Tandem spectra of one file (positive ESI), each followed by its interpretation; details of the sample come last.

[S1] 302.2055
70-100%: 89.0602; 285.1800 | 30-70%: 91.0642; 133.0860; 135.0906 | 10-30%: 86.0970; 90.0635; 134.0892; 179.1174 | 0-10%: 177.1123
Mass differences fit NH3 to 285.1800. Fragments with one fitting formula: 133.0860 C6H13O3+, 89.0602 C4H9O2+, 86.0970 C5H12N+. Formula: undetermined. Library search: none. RT 2.9 min.

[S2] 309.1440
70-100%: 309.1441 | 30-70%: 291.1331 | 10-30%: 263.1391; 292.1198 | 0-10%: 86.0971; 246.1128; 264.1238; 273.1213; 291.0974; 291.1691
Composition C15H21N2O5+; not identified further. Confidence 0.99. RT 2.9 min.
Fragment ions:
  86.0971 C5H12N+
  246.1128 C14H16NO3+ (loss of CH5NO2)
  263.1391 C14H19N2O3+ (loss of CH2O2)
  264.1238 C14H18NO4+ (loss of CH3NO)
  309.1441 precursor

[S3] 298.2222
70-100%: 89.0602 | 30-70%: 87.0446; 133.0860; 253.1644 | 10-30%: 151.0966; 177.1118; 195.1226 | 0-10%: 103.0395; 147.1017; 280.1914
Ion C13H32NO6+, likely [M+NH4]+ of C13H28O6; structure open. Confidence 0.90. RT 3.0 min.
Fragment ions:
  87.0446 C4H7O2+
  89.0602 C4H9O2+
  103.0395 C4H7O3+
  133.0860 C6H13O3+
  147.1017 C7H15O3+
  151.0966 C6H15O4+
  195.1226 C8H19O5+
  253.1644 C11H25O6+ (loss of C2H7N)

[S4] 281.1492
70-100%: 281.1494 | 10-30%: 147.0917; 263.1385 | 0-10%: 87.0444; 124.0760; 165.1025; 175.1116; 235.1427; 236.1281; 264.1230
Best ion formula, uncertain: C14H21N2O4+. Confidence 0.82. RT 2.9 min.
Fragment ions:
  87.0444 C4H7O2+
  124.0760 C7H10NO+
  147.0917 C9H11N2+
  165.1025 C9H13N2O+
  175.1116 C12H15O+
  236.1281 C13H18NO3+ (loss of CH3NO)
  264.1230 C14H18NO4+ (loss of NH3)
  281.1494 precursor

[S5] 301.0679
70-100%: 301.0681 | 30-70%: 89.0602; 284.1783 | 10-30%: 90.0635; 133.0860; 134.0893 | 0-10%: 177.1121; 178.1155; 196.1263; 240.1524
Composition C14H14NaO6+; not identified further. This ion alone may not settle the call. RT 3.0 min.

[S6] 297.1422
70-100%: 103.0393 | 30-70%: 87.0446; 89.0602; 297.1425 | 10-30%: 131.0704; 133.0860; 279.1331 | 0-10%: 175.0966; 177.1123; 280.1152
Reads as magnesium adduct ion (MgC10H26N2O4Cl+). Confidence 0.51. RT 2.9 min.

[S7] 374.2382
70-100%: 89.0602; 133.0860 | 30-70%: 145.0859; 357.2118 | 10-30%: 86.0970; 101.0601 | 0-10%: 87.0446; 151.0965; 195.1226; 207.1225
[M+NH4]+ of C15H32O9; a weak lead is 1,3-bis[2-[2-(2-hydroxyethoxy)ethoxy]ethoxy]propan-2-ol, OCCOCCOCCOCC(O)COCCOCCOCCO or something close to it. Confidence 0.50. RT 3.1 min.
Fragment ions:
  87.0446 C4H7O2+
  89.0602 C4H9O2+
  101.0601 C5H9O2+
  133.0860 C6H13O3+
  145.0859 C7H13O3+
  151.0965 C6H15O4+
  195.1226 C8H19O5+
  357.2118 C15H33O9+ (loss of NH3)
Possible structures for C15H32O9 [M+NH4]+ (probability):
  1,3-bis[2-[2-(2-hydroxyethoxy)ethoxy]ethoxy]propan-2-ol, OCCOCCOCCOCC(O)COCCOCCOCCO (0.32)
  OCCOCCOCC(COCCOCCO)OCCOCCO (0.07)
  OCCOCCOCCOCCOCCOCCOCC(O)CO (0.04)
  not listed (0.57)

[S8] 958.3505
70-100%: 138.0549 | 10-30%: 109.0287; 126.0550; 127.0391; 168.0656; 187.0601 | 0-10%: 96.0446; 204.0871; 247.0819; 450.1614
Best ion formula, uncertain: C38H60N3O25+. This ion alone may not settle the call. Confidence 0.67. RT 3.0 min.
Fragment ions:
  96.0446 C5H6NO+
  109.0287 C6H5O2+
  126.0550 C6H8NO2+
  127.0391 C6H7O3+
  138.0549 C7H8NO2+
  168.0656 C8H10NO3+
  187.0601 C8H11O5+
  204.0871 C8H14NO5+
  247.0819 C10H15O7+

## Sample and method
Source given for the study: environmental samples
Mass spectrometer: Q Exactive
Preparation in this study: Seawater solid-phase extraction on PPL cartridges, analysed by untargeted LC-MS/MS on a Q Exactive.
Material: coastal sea water DOM
Extract: PPL solid-phase extraction
Project: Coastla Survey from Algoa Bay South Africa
